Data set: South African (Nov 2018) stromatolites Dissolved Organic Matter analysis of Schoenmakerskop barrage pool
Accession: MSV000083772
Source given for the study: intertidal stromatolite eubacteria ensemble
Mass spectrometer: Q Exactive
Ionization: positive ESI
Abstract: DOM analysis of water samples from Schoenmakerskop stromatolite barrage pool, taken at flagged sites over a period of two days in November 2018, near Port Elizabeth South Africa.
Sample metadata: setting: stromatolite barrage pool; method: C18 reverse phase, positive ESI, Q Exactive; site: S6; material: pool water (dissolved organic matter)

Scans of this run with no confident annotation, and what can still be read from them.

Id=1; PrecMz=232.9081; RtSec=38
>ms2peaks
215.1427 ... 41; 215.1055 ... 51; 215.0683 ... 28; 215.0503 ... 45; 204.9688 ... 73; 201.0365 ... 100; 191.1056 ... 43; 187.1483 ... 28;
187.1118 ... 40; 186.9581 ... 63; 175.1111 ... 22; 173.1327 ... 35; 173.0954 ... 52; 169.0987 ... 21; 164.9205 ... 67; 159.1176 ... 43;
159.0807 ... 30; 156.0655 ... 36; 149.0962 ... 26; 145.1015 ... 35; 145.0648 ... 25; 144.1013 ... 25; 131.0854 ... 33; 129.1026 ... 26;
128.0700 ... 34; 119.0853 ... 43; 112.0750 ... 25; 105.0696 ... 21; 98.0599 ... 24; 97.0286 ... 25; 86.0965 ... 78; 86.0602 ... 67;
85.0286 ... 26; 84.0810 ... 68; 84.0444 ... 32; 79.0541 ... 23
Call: No formula scored well. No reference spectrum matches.

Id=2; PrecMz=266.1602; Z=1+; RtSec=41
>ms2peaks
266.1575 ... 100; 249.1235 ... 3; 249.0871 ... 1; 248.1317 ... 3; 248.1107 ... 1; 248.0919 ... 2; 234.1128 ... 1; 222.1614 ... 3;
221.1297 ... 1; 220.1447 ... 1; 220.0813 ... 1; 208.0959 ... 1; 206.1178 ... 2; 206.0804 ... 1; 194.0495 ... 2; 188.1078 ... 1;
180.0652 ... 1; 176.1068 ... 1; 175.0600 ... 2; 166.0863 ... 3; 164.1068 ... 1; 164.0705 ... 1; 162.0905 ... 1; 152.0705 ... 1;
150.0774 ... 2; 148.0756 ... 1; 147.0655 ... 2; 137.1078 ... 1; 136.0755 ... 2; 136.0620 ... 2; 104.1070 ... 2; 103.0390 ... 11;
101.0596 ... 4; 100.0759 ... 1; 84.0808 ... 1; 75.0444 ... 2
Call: Losses from the precursor: C6H10O5 to 104.1070. By mass alone: 150.0774 C6H8N5+, 147.0655 C6H11O4+, 137.1078 C8H13N2+, 136.0620 C5H6N5+, 104.1070 C5H14NO+, 103.0390 C4H7O3+, 101.0596 C5H9O2+, 100.0759 C5H10NO+, 84.0808 C5H10N+, 75.0444 C3H7O2+. Tentative formulas, best first: C11H24NO6+ 0.18. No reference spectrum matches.

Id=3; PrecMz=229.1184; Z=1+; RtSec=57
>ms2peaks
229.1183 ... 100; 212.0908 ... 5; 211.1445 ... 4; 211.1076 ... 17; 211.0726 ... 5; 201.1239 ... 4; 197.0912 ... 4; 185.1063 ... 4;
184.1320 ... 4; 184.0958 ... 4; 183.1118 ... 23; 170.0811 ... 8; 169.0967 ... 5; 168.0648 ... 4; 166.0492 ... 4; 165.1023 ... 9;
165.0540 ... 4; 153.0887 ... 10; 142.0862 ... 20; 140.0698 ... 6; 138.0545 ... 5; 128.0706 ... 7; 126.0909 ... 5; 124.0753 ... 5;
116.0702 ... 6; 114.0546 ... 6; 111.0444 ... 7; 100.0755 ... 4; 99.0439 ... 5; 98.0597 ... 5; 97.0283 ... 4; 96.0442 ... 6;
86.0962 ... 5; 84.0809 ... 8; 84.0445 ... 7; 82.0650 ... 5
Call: Likely formula C10H16N2O4 ([M+H]+, ion C10H17N2O4+). Confidence 0.75.
Assigned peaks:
  229.1183 precursor
  212.0908 C10H14NO4+ (NH3 lost)
  211.1076 C10H15N2O3+ (H2O lost)
  201.1239 C9H17N2O3+ (CO lost)
  197.0912 C9H13N2O3+ (CH4O lost)
  183.1118 C9H15N2O2+ (CH2O2 lost)
  170.0811 C8H12NO3+ (C2H5NO lost)
  169.0967 C8H13N2O2+ (C2H4O2 lost)
  168.0648 C8H10NO3+ (C2H7NO lost)
  166.0492 C8H8NO3+ (C2H9NO lost)
  165.1023 C9H13N2O+ (CH2O2 + H2O lost)
  165.0540 C9H9O3+ (CH8N2O lost)
  142.0862 C7H12NO2+ (C3H5NO2 lost)
  140.0698 C7H10NO2+ (C3H7NO2 lost)
  138.0545 C7H8NO2+ (C3H9NO2 lost)
  128.0706 C6H10NO2+ (C4H7NO2 lost)
  126.0909 C7H12NO+ (C3H5NO3 lost)
  124.0753 C7H10NO+ (C3H7NO3 lost)
  116.0702 C5H10NO2+ (C5H7NO2 lost)
  114.0546 C5H8NO2+ (C5H9NO2 lost)
  111.0444 C6H7O2+ (C4H10N2O2 lost)
  100.0755 C5H10NO+ (C5H7NO3 lost)
  99.0439 C5H7O2+ (C5H10N2O2 lost)
  98.0597 C5H8NO+ (C5H9NO3 lost)
  97.0283 C5H5O2+ (C5H12N2O2 lost)
  96.0442 C5H6NO+ (C5H11NO3 lost)
  86.0962 C5H12N+ (C5H5NO4 lost)
  84.0809 C5H10N+ (C5H7NO4 lost)
  84.0445 C4H6NO+ (C6H11NO3 lost)
  82.0650 C5H8N+ (C5H9NO4 lost)

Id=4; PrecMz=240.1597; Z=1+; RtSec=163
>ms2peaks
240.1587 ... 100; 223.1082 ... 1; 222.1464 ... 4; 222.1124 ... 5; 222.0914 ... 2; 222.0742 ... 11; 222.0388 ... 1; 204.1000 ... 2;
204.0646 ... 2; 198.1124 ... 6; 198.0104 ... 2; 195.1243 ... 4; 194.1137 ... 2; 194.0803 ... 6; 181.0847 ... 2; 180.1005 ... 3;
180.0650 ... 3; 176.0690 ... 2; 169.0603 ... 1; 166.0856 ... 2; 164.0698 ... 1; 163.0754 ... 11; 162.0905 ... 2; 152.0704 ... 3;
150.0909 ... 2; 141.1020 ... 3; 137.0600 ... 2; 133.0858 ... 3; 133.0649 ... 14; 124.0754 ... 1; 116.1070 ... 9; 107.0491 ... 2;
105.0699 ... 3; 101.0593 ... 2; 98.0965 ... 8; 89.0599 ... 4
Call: Likely formula C13H21NO3 ([M+H]+, ion C13H22NO3+).

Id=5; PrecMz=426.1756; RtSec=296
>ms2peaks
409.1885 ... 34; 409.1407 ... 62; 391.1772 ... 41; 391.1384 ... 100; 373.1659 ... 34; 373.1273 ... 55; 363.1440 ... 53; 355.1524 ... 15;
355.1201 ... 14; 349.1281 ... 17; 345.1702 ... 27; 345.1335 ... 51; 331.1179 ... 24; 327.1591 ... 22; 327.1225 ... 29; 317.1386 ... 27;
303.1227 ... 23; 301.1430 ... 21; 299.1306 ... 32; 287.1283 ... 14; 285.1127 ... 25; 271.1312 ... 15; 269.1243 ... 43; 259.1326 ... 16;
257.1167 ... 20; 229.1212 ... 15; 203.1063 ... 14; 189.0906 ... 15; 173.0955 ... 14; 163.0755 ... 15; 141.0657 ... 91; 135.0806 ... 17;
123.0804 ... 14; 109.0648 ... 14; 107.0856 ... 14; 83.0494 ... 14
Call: Tentative composition C20H28NO9+. Another ion of the same compound would help confirm this. Confidence 0.78.
Assigned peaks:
  391.1384 C20H23O8+ (H2O + NH3 lost)
  373.1273 C20H21O7+ (2 H2O + NH3 lost)
  363.1440 C19H23O7+ (CH5NO2 lost)
  349.1281 C18H21O7+ (C2H7NO2 lost)
  345.1335 C19H21O6+ (CH7NO3 lost)
  331.1179 C18H19O6+ (C2H9NO3 lost)
  327.1225 C19H19O5+ (CH9NO4 lost)
  317.1386 C18H21O5+ (C2H7NO4 lost)
  303.1227 C17H19O5+ (C3H9NO4 lost)
  301.1430 C18H21O4+ (C2H7NO5 lost)
  287.1283 C17H19O4+ (C3H9NO5 lost)
  285.1127 C17H17O4+ (C3H11NO5 lost)
  259.1326 C16H19O3+ (C4H9NO6 lost)
  257.1167 C16H17O3+ (C4H11NO6 lost)
  203.1063 C13H15O2+
  189.0906 C12H13O2+
  173.0955 C12H13O+
  163.0755 C10H11O2+
  135.0806 C9H11O+
  109.0648 C7H9O+
  107.0856 C8H11+
  83.0494 C5H7O+

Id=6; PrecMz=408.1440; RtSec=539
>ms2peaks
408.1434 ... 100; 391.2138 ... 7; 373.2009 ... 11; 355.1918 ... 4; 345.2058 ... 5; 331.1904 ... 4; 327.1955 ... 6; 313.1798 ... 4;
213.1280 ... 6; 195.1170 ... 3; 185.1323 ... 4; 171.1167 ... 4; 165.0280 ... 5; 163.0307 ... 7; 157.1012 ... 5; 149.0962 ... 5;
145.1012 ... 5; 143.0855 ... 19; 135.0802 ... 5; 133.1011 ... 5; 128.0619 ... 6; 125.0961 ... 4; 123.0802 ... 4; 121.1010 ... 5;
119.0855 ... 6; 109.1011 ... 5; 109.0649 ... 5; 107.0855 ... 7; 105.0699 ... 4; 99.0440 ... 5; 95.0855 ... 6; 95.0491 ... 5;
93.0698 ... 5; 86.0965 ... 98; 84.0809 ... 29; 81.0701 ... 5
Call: Tentative formulas, best first: C23H22NO6+ 0.65; C15H26N3O8S+ 0.27. Top candidate: [M+H]+ of C23H21NO6. Assuming C23H22NO6+: assigned ions: 213.1280 C15H17O+, 171.1167 C13H15+, 157.1012 C12H13+, 149.0962 C10H13O+, 145.1012 C11H13+, 143.0855 C11H11+, 135.0802 C9H11O+, 125.0961 C8H13O+, 119.0855 C9H11+, 109.1011 C8H13+, 109.0649 C7H9O+, 107.0855 C8H11+, 105.0699 C8H9+, 99.0440 C5H7O2+, 95.0855 C7H11+, 95.0491 C6H7O+, 93.0698 C7H9+, 86.0965 C5H12N+, 84.0809 C5H10N+, 81.0701 C6H9+. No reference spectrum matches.

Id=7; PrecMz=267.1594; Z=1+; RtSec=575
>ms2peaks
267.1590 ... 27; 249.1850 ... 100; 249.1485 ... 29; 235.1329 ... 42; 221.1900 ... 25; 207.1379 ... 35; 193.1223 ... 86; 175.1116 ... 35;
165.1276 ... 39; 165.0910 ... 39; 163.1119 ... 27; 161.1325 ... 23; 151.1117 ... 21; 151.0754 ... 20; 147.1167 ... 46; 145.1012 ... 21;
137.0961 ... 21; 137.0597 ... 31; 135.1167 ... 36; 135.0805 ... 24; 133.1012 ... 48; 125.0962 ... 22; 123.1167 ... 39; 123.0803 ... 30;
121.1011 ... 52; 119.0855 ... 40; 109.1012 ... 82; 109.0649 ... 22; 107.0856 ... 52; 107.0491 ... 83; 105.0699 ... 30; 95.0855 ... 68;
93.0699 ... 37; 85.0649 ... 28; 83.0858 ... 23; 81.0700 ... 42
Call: Ion formula C15H23O4+; adduct and structure open. Confidence 1.00.
Chance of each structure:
  Dihydroartemisinin, CC1CCC2C(C)C(O)OC3OC4(C)CCC1C32OO4 as [M+H-H2O]+: 14%
  Deoxyartemisinin, CC1CCC2C(C)C(=O)OC3OC4(C)CCC1C32O4 as [M+H]+: 6%
  none of these: 80%
Assigned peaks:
  267.1590 precursor
  249.1485 C15H21O3+ (H2O lost)
  235.1329 C14H19O3+ (CH4O lost)
  207.1379 C13H19O2+ (C2H4O2 lost)
  193.1223 C12H17O2+ (C3H6O2 lost)
  175.1116 C12H15O+ (C3H8O3 lost)
  165.1276 C11H17O+ (C4H6O3 lost)
  165.0910 C10H13O2+ (C5H10O2 lost)
  163.1119 C11H15O+ (C4H8O3 lost)
  161.1325 C12H17+ (C3H6O4 lost)
  151.1117 C10H15O+ (C5H8O3 lost)
  151.0754 C9H11O2+ (C6H12O2 lost)
  147.1167 C11H15+ (C4H8O4 lost)
  145.1012 C11H13+ (C4H10O4 lost)
  137.0961 C9H13O+ (C6H10O3 lost)
  137.0597 C8H9O2+ (C7H14O2 lost)
  135.1167 C10H15+ (C5H8O4 lost)
  135.0805 C9H11O+ (C6H12O3 lost)
  125.0962 C8H13O+ (C7H10O3 lost)
  123.1167 C9H15+ (C6H8O4 lost)
  119.0855 C9H11+ (C6H12O4 lost)
  109.1012 C8H13+ (C7H10O4 lost)
  109.0649 C7H9O+ (C8H14O3 lost)
  107.0856 C8H11+ (C7H12O4 lost)
  107.0491 C7H7O+ (C8H16O3 lost)
  105.0699 C8H9+ (C7H14O4 lost)
  95.0855 C7H11+ (C8H12O4 lost)
  93.0699 C7H9+ (C8H14O4 lost)
  85.0649 C5H9O+ (C10H14O3 lost)
  83.0858 C6H11+ (C9H12O4 lost)
  81.0700 C6H9+ (C9H14O4 lost)

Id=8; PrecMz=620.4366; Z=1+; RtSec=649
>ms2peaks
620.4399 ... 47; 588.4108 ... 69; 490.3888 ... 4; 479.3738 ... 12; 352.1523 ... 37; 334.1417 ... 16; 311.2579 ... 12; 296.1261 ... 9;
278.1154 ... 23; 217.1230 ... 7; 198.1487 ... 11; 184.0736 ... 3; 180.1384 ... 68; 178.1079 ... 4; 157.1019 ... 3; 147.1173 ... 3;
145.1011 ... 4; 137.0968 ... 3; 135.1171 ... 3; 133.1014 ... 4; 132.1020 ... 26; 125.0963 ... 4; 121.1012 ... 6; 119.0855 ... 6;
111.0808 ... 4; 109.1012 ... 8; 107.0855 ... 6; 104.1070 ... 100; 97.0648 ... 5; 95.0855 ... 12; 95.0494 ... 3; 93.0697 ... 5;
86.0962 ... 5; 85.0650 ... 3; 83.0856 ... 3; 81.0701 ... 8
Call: Tentative composition C32H62NO10+. Another ion of the same compound would help confirm this. Confidence 0.61.
Assigned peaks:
  620.4399 precursor
  588.4108 C31H58NO9+ (CH4O lost)
  490.3888 C30H52NO4+ (C2H10O6 lost)
  479.3738 C29H51O5+ (C3H11NO5 lost)
  334.1417 C18H22O6+•
  311.2579 C19H35O3+
  278.1154 C15H18O5+•
  217.1230 C14H17O2+
  198.1487 C11H20NO2+
  180.1384 C11H18NO+
  178.1079 C7H16NO4+
  145.1011 C11H13+
  132.1020 C6H14NO2+
  119.0855 C9H11+
  109.1012 C8H13+
  107.0855 C8H11+
  104.1070 C5H14NO+
  97.0648 C6H9O+
  95.0855 C7H11+
  93.0697 C7H9+
  86.0962 C5H12N+
  81.0701 C6H9+

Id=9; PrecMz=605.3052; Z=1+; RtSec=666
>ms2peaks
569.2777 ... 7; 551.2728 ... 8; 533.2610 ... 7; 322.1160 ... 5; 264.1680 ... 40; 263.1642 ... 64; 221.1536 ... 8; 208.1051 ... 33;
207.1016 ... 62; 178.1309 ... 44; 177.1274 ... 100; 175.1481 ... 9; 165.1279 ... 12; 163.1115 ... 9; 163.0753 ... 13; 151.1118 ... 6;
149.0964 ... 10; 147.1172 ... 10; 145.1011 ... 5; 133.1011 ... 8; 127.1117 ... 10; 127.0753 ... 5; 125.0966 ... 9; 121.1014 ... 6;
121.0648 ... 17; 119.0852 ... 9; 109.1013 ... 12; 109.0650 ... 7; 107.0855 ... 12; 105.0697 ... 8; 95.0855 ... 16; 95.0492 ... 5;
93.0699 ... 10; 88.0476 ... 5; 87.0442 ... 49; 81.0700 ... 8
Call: Tentative composition C30H54BrO7+. Confidence 0.58.
Chance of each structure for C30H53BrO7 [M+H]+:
  Thyrsiferol, CC(C)(O)C1CCC(C)(C(O)CCC(C)(O)C2CCC3OC(C4(C)CCC(Br)C(C)(C)O4)CCC3(C)O2)O1: 12%
  Aurilol, CC(C)(O)C(O)CCC(C)(O)C1CCC(C)(C2CCC(C3(C)CCC4OC(C)(C)C(Br)CCC4(C)O3)O2)O1: 4%
  CC(C)(O)C(O)CCC(C)(O)C1CCC(C)(C2CCC3OC(C4(C)CCC(Br)C(C)(C)O4)CCC3(C)O2)O1: 3%
  none of these: 81%
Assigned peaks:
  551.2728 C30H48BrO4+ (3 H2O lost)
  533.2610 C30H46BrO3+ (H8O4 lost)
  263.1642 C16H23O3+
  221.1536 C14H21O2+
  207.1016 C12H15O3+
  177.1274 C12H17O+
  175.1481 C13H19+
  165.1279 C11H17O+
  163.1115 C11H15O+
  163.0753 C10H11O2+
  151.1118 C10H15O+
  149.0964 C10H13O+
  147.1172 C11H15+
  145.1011 C11H13+
  127.1117 C8H15O+
  127.0753 C7H11O2+
  125.0966 C8H13O+
  121.0648 C8H9O+
  119.0852 C9H11+
  109.1013 C8H13+
  109.0650 C7H9O+
  107.0855 C8H11+
  105.0697 C8H9+
  95.0855 C7H11+
  95.0492 C6H7O+
  93.0699 C7H9+
  87.0442 C4H7O2+
  81.0700 C6H9+

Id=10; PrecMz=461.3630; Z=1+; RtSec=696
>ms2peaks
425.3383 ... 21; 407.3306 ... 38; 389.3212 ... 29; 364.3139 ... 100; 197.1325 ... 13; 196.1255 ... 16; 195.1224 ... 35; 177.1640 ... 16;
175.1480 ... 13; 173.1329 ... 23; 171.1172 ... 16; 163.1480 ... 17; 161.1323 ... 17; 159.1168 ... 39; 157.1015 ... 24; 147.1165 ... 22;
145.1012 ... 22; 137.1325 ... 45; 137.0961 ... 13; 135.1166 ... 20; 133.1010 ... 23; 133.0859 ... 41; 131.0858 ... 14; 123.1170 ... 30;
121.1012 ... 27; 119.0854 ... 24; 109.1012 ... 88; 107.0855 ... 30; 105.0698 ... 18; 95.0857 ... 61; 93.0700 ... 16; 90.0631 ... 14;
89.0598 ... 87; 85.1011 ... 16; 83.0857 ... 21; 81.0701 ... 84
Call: Tentative composition C29H49O4+. Confidence 0.87.
Chance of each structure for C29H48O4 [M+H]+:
  Lexacalcitol, C=C1C(=CC=C2CCCC3(C)C2CCC3C(C)OCCCC(O)(CC)CC)CC(O)CC1O: 24%
  none of these: 76%
Assigned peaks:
  407.3306 C29H43O+ (3 H2O lost)
  389.3212 C29H41+ (H8O4 lost)
  197.1325 C15H17+
  177.1640 C13H21+
  175.1480 C13H19+
  173.1329 C13H17+
  171.1172 C13H15+
  163.1480 C12H19+
  161.1323 C12H17+
  159.1168 C12H15+
  157.1015 C12H13+
  147.1165 C11H15+
  145.1012 C11H13+
  137.1325 C10H17+
  137.0961 C9H13O+
  135.1166 C10H15+
  131.0858 C10H11+
  123.1170 C9H15+
  119.0854 C9H11+
  109.1012 C8H13+
  107.0855 C8H11+
  105.0698 C8H9+
  95.0857 C7H11+
  93.0700 C7H9+
  85.1011 C6H13+
  83.0857 C6H11+
  81.0701 C6H9+

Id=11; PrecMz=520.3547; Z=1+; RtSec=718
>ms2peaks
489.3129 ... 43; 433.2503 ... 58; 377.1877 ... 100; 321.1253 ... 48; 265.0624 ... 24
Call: Losses from the precursor: CH5N to 489.3129. Tentative formulas, best first: C30H51NO4P+ 0.22. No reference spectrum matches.

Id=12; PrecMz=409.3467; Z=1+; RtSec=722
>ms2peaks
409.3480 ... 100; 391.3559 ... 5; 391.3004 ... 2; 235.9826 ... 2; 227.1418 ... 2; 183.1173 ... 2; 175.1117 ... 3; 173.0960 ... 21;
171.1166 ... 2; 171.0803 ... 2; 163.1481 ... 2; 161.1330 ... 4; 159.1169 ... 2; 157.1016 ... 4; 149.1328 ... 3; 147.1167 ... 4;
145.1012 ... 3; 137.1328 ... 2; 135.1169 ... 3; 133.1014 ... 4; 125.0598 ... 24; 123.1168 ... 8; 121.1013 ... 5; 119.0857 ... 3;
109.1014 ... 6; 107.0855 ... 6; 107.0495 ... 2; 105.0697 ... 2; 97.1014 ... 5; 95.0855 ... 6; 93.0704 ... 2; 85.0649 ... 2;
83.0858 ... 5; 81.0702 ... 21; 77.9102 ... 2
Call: Ion formula C29H45O+; adduct and structure open. Class: Steroids and steroid derivatives. Confidence 0.95.
Assigned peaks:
  409.3480 precursor
  183.1173 C14H15+
  175.1117 C12H15O+
  173.0960 C12H13O+
  171.1166 C13H15+
  171.0803 C12H11O+
  163.1481 C12H19+
  161.1330 C12H17+
  159.1169 C12H15+
  157.1016 C12H13+
  149.1328 C11H17+
  147.1167 C11H15+
  145.1012 C11H13+
  137.1328 C10H17+
  135.1169 C10H15+
  123.1168 C9H15+
  119.0857 C9H11+
  109.1014 C8H13+
  107.0855 C8H11+
  107.0495 C7H7O+
  105.0697 C8H9+
  97.1014 C7H13+
  95.0855 C7H11+
  93.0704 C7H9+
  85.0649 C5H9O+
  83.0858 C6H11+
  81.0702 C6H9+

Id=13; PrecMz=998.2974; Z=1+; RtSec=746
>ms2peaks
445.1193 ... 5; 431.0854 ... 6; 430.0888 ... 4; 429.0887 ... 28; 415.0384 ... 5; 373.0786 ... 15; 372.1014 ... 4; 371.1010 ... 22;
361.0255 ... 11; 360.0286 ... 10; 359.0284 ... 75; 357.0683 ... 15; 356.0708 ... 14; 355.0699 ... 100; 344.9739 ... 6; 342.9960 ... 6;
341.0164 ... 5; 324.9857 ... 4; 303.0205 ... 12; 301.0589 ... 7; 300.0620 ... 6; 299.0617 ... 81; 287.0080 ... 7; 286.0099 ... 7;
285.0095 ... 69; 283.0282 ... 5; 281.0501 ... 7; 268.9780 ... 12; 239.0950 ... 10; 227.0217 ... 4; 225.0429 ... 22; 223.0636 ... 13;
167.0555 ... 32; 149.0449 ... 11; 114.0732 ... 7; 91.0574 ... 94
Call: Likely siloxane background ion. Confidence 0.95.

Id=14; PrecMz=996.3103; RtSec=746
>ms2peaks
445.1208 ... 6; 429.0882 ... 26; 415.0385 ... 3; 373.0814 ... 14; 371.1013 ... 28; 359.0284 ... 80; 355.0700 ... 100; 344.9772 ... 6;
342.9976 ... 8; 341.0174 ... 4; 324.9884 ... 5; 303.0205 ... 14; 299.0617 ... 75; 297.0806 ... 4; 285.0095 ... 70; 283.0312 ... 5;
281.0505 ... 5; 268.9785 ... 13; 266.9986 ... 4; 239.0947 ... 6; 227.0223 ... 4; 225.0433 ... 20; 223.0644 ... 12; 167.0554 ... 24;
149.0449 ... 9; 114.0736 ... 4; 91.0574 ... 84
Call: Likely siloxane background ion. Confidence 0.95.
